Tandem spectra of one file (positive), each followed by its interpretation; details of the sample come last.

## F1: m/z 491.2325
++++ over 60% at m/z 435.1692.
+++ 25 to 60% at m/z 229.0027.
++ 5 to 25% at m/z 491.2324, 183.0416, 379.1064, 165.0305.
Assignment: Best ion formula, uncertain: C23H41O7P2+. Confidence 0.59. Observed at 114 s.
Annotated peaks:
- 491.2324 C23H41O7P2+ (precursor)
- 435.1692 C19H33O7P2+ (C4H8 lost)
- 379.1064 C15H25O7P2+ (C8H16 lost)
- 229.0027 C5H11O6P2+
- 165.0305 C5H10O4P+

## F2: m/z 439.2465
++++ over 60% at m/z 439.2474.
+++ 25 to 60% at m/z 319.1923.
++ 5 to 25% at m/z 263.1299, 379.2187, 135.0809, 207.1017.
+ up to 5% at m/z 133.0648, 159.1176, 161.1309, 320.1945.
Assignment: By mass alone: 159.1176 C12H15+, 135.0809 C9H11O+. Observed at 117 s.

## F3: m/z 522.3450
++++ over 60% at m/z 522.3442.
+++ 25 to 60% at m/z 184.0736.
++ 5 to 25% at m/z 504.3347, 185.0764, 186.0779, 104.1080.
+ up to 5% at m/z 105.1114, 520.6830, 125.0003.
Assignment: Best ion formula, uncertain: C26H51NO7P+. The selected precursor is its M+2 isotope peak. Observed at 79 s.

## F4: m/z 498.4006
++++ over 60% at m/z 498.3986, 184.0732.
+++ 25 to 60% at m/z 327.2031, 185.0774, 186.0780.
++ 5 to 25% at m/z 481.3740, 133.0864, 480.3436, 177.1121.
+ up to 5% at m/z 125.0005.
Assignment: Mass differences fit NH3 to 481.3740. By mass alone: 133.0864 C6H13O3+. Observed at 81 s.

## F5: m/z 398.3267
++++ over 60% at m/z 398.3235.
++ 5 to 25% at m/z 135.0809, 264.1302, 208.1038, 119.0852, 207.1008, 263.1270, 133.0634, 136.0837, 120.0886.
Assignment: Best ion formula, uncertain: C23H44NO4+. Observed at 71 s.

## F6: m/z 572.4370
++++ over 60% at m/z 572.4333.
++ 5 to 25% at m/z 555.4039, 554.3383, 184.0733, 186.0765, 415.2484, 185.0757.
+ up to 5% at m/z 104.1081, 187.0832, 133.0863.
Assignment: By mass alone: 133.0863 C6H13O3+, 104.1081 C5H14NO+. Possible markers: 133.0863 (polyethylene glycol unit), 104.1081 (choline). Observed at 70 s.

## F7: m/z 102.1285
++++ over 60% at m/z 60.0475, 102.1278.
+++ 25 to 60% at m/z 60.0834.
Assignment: Best ion formula, uncertain: C6H16N+. Observed at 121 s.

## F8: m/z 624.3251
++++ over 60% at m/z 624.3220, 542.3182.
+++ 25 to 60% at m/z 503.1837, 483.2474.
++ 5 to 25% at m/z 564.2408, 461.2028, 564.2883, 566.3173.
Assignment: A weak lead: PC 22:4;O, C30H52NO9P, [M+Na]+. Confidence 0.61. Observed at 73 s.
Annotated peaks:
- 624.3220 C30H52NNaO9P+ (precursor)
- 542.3182 C26H50NNaO7P+ (C4H2O2 lost)

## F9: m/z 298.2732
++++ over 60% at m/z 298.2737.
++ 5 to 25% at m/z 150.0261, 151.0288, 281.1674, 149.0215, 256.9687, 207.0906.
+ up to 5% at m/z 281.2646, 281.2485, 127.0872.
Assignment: Best ion formula, uncertain: C18H36NO2+. This spectrum alone may not be enough to confirm it. Observed at 119 s.

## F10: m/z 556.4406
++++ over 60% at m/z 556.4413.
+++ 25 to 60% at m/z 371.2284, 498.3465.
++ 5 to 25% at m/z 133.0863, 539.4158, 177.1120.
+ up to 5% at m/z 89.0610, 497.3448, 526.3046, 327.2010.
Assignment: [M+NH4]+ of C28H58O9; a weak lead is Octaethylene glycol monododecyl ether, CCCCCCCCCCCCOCCOCCOCCOCCOCCOCCOCCOCCO or something close to it. Confidence 0.58. Observed at 95 s.
Annotated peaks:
- 556.4413 C28H62NO9+ (precursor)
- 539.4158 C28H59O9+ (NH3 lost)
- 371.2284 C16H35O9+ (C12H27N lost)
- 327.2010 C14H31O8+
- 177.1120 C8H17O4+
- 133.0863 C6H13O3+
Candidates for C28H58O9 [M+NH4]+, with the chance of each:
- Octaethylene glycol monododecyl ether, CCCCCCCCCCCCOCCOCCOCCOCCOCCOCCOCCOCCO: 58%
- CCCCCCCCCCC(C)OCCOCCOCCOCCOCCOCCOCCOCCO (in silico): 3%
- none of these: 39%

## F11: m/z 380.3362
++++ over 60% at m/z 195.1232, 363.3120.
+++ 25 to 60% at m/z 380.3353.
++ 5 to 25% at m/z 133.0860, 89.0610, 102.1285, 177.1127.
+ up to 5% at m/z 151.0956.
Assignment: [M+NH4]+ of C20H42O5; probably 3,6,9,12-Tetraoxatetracosan-1-ol, CCCCCCCCCCCCOCCOCCOCCOCCO or a near isomer. Likely class: Organooxygen compounds. Confidence 0.79. Observed at 106 s.
Annotated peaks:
- 380.3353 C20H46NO5+ (precursor)
- 363.3120 C20H43O5+ (NH3 lost)
- 195.1232 C8H19O5+ (C12H27N lost)
- 151.0956 C6H15O4+
Candidates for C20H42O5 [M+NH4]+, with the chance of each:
- 3,6,9,12-Tetraoxatetracosan-1-ol, CCCCCCCCCCCCOCCOCCOCCOCCO: 79%
- 2-[2-[2-[2-(3-methylundecoxy)ethoxy]ethoxy]ethoxy]ethanol, CCCCCCCCC(C)CCOCCOCCOCCOCCO: 4%
- none of these: 17%

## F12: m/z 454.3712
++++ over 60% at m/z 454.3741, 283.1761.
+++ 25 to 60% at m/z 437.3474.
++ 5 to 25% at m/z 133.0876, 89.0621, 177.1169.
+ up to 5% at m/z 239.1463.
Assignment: [M+NH4]+ of C23H48O7; a weak lead is CCCCCCCCCCCOCCOCCOCCOCCOCCOCCO or something close to it. Confidence 0.50. Observed at 84 s.
Annotated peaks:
- 454.3741 C23H52NO7+ (precursor)
- 437.3474 C23H49O7+ (NH3 lost)
- 283.1761 C12H27O7+ (C11H25N lost)
Candidates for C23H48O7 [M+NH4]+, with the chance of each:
- CCCCCCCCCCCOCCOCCOCCOCCOCCOCCO: 39%
- CCCCCCCCCC(C)OCCOCCOCCOCCOCCOCCO (in silico): 3%
- none of these: 58%

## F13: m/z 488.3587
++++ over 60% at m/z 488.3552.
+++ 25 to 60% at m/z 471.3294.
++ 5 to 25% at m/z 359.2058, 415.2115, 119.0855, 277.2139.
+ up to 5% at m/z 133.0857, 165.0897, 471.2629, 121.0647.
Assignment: Likely CC(C)(C)CC(C)(C)c1ccc(OCCOCCOCCOCCOCCOCCO)cc1 (C26H46O7, [M+NH4]+). Likely class: Benzene and substituted derivatives. Confidence 0.75. Observed at 70 s.
Annotated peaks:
- 488.3552 C26H50NO7+ (precursor)
- 471.3294 C26H47O7+ (NH3 lost)
- 359.2058 C18H31O7+ (*c1ccc(OCCOCCOCCOCCOCCOCCO)cc1)
- 121.0647 C8H9O+
- 119.0855 C9H11+
Candidates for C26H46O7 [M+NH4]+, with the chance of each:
- CC(C)(C)CC(C)(C)c1ccc(OCCOCCOCCOCCOCCOCCO)cc1: 75%
- none of these: 25%

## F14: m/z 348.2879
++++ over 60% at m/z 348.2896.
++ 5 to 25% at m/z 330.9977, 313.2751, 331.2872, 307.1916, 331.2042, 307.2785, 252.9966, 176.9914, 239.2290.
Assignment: Unassigned. Observed at 124 s.

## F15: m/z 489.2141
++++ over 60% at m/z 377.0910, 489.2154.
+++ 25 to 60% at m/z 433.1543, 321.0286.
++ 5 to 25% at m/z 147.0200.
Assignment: Best ion formula, uncertain: C23H39O7P2+. Another ion of the same compound would help confirm this. Confidence 0.69. Observed at 125 s.
Annotated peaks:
- 489.2154 C23H39O7P2+ (precursor)
- 433.1543 C19H31O7P2+ (C4H8 lost)
- 377.0910 C15H23O7P2+ (C8H16 lost)
- 321.0286 C11H15O7P2+ (C12H24 lost)
- 147.0200 C5H8O3P+

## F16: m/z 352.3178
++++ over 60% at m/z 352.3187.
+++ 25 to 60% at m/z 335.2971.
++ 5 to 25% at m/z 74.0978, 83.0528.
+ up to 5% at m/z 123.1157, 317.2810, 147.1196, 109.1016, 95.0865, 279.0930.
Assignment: By mass alone: 109.1016 C8H13+, 95.0865 C7H11+. Observed at 124 s.

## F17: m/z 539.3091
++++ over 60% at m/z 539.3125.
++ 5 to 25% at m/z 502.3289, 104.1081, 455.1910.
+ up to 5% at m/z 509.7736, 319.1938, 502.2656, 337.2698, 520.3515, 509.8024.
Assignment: By mass alone: 104.1081 C5H14NO+. Possible markers: 104.1081 (choline). Observed at 82 s.

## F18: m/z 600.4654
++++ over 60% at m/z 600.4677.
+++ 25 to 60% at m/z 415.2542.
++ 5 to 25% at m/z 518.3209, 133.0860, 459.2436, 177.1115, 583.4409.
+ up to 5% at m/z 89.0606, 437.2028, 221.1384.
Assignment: [M+NH4]+ of C30H62O10; a weak lead is Polidocanol, CCCCCCCCCCCCOCCOCCOCCOCCOCCOCCOCCOCCOCCO or something close to it. Likely class: Organooxygen compounds. Confidence 0.66. Observed at 93 s.
Annotated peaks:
- 600.4677 C30H66NO10+ (precursor)
- 583.4409 C30H63O10+ (NH3 lost)
- 415.2542 C18H39O10+ (C12H27N lost)
- 221.1384 C10H21O5+
- 177.1115 C8H17O4+
- 133.0860 C6H13O3+
- 89.0606 C4H9O2+
Candidates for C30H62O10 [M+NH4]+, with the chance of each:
- Polidocanol, CCCCCCCCCCCCOCCOCCOCCOCCOCCOCCOCCOCCOCCO: 66%
- CCCCCCCCCCC(C)OCCOCCOCCOCCOCCOCCOCCOCCOCCO (in silico): 3%
- none of these: 31%

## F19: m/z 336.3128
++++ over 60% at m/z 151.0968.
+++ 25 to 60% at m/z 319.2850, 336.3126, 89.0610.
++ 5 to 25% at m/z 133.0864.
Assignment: Mass differences fit NH3 to 319.2850. By mass alone: 133.0864 C6H13O3+. Observed at 111 s.

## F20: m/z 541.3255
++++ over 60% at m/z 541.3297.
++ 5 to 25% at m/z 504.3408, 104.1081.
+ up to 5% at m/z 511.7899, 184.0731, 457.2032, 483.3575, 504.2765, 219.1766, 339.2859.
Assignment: By mass alone: 104.1081 C5H14NO+. Possible markers: 104.1081 (choline). Observed at 110 s.

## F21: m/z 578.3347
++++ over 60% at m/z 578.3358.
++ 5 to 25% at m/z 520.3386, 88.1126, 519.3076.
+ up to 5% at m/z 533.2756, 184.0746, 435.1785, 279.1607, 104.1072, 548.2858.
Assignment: Mass differences fit C2H7N to 533.2756. By mass alone: 104.1072 C5H14NO+, 88.1126 C5H14N+. Observed at 123 s.

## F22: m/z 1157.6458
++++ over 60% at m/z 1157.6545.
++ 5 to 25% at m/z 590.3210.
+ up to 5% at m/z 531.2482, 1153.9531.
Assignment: The ion is C60H100N2NaO14P2+. Another ion of the same compound would help confirm this. Observed at 76 s.

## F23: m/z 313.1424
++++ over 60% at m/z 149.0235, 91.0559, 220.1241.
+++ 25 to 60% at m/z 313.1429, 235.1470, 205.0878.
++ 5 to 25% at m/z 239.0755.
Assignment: Best ion formula, uncertain: C19H21O4+. This spectrum alone may not be enough to confirm it. Confidence 0.67. Observed at 116 s.
Annotated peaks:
- 313.1429 C19H21O4+ (precursor)
- 235.1470 C18H19+ (CH2O4 lost)
- 220.1241 C17H16+•
- 149.0235 C8H5O3+ (C11H16O lost)
Candidates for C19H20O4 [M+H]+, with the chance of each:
- Benzyl butyl phthalate, CCCCOC(=O)c1ccccc1C(=O)OCc1ccccc1: 56%
- none of these: 44%

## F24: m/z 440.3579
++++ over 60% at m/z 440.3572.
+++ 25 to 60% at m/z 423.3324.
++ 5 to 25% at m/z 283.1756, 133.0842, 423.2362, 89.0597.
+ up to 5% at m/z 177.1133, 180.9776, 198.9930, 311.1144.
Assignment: Best ion formula, uncertain: C22H50NO7+. This spectrum alone may not be enough to confirm it. Confidence 0.59. Observed at 69 s.
Annotated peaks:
- 440.3572 C22H50NO7+ (precursor)
- 423.3324 C22H47O7+ (NH3 lost)
- 283.1756 C12H27O7+ (C10H23N lost)
- 89.0597 C4H9O2+
Candidates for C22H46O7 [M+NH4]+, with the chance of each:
- CCCCCCCCCCOCCOCCOCCOCCOCCOCCO: 22%
- none of these: 78%

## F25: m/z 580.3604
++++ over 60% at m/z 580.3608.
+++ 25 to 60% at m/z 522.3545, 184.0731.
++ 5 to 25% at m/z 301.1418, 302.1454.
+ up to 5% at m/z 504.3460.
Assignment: Ranked ion formulas (unconfirmed): C28H55NO9P+ (score 0.51, explains 90%). The first would be C28H54NO9P as [M+H]+. If C28H55NO9P+: fragment formulas: 522.3545 C26H53NO7P+, 504.3460 C26H51NO6P+, 184.0731 C5H15NO4P+. Observed at 120 s.

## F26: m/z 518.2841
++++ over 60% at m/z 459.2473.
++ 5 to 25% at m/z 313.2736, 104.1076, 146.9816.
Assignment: By mass alone: 104.1076 C5H14NO+. Ranked ion formulas (unconfirmed): C23H46NNaO8P+ (score 0.34, explains 90%). Observed at 92 s.

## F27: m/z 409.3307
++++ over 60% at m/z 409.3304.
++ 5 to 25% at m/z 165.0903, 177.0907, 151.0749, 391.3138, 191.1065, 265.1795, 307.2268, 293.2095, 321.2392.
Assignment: Ranked ion formulas (unconfirmed): C25H45O4+ (score 0.59, explains 64%). The first would be C25H44O4 as [M+H]+. If C25H45O4+: peaks explained: 307.2268 C19H31O3+, 293.2095 C18H29O3+, 265.1795 C16H25O3+, 191.1065 C12H15O2+, 177.0907 C11H13O2+, 165.0903 C10H13O2+, 151.0749 C9H11O2+. Observed at 124 s.

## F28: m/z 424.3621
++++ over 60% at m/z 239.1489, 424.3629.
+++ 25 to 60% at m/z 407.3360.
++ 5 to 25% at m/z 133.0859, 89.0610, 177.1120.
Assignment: [M+NH4]+ of C22H46O6; probably Laureth-5, CCCCCCCCCCCCOCCOCCOCCOCCOCCO or a near isomer. Likely class: Organooxygen compounds. Confidence 0.78. Observed at 105 s.
Annotated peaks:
- 424.3629 C22H50NO6+ (precursor)
- 407.3360 C22H47O6+ (NH3 lost)
- 239.1489 C10H23O6+ (C12H27N lost)
Candidates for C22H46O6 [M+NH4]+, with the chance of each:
- Laureth-5, CCCCCCCCCCCCOCCOCCOCCOCCOCCO: 78%
- CCCCCCCCCCC(C)OCCOCCOCCOCCOCCO: 4%
- none of these: 18%

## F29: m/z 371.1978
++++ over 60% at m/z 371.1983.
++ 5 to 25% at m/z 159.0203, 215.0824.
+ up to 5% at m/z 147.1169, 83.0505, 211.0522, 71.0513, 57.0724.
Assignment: Reads as metal adduct ion. Confidence 0.51. Observed at 76 s.

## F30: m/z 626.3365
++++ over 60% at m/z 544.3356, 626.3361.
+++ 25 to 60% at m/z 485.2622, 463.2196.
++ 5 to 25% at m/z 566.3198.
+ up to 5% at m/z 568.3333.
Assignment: Ranked ion formulas (unconfirmed): C28H52NO14+ (score 0.35, explains 88%). Observed at 110 s.

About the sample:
Sample origin: Mus musculus
Time: 16 weeks of age
Treatment: high-fat diet plus streptozotocin
Strain: C57BL/6
Material: plasma
Dataset: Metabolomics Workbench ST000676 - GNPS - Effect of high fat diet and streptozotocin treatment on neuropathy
